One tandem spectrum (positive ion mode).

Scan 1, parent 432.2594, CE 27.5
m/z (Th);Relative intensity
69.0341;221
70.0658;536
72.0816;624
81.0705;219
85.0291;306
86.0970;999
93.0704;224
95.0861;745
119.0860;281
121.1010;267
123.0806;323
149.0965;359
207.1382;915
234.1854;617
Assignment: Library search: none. Formula: undetermined. Small ions: 149.0965 C10H13O+, 123.0806 C8H11O+, 121.1010 C9H13+, 119.0860 C9H11+, 95.0861 C7H11+, 93.0704 C7H9+.

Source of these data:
Study organism: Hemerocallis fulva
Acquired on: Q Exactive
Study: Reference metabolome of Hemerocallis fulva, several tissues, redundant spectra removed
